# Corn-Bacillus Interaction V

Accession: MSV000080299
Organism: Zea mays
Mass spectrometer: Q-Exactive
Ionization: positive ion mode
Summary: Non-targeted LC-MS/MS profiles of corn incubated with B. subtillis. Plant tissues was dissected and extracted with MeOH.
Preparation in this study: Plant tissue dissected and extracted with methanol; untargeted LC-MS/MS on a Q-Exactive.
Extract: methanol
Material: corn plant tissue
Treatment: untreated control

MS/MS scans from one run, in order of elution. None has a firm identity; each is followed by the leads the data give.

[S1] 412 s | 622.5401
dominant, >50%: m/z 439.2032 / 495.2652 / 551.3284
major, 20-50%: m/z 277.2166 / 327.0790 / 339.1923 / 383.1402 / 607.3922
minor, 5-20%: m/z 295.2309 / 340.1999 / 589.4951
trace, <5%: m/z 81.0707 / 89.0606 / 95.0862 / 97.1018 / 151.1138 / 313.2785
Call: Ion formula probably C38H72NO5+. Some main peaks are unassigned, so the spectrum may be mixed.

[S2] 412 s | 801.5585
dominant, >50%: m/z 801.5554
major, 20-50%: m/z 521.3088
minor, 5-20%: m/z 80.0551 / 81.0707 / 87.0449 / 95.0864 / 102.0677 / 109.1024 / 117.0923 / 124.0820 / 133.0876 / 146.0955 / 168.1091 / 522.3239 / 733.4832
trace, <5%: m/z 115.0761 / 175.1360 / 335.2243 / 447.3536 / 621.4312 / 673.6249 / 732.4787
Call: Low-mass fragments fit 115.0761 C6H11O2+. Formula: undetermined. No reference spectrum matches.

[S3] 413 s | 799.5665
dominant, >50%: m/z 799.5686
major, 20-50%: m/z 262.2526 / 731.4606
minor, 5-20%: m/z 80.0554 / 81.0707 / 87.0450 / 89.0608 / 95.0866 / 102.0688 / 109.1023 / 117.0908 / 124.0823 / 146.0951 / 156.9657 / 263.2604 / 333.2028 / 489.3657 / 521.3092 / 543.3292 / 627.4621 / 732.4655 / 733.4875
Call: Formula: undetermined. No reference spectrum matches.

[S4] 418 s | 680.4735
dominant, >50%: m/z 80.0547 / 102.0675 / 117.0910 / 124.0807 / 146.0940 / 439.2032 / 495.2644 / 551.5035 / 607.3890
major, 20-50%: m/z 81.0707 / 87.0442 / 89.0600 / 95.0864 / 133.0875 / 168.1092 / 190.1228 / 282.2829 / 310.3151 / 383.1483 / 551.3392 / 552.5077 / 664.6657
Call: Low-mass fragments fit 117.0910 C6H13O2+, 89.0600 C4H9O2+, 87.0442 C4H7O2+. Often a marker: 89.0600 (polyethylene glycol unit); isomers are possible. Formula: undetermined. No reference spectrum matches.

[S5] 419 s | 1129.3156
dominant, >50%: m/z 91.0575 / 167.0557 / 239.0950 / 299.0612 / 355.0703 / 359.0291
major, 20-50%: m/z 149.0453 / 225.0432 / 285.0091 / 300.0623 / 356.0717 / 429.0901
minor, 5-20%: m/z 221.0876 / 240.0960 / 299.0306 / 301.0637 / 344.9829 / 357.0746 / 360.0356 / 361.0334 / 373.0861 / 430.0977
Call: Reads as siloxane background ion. Estimated probability 0.95.
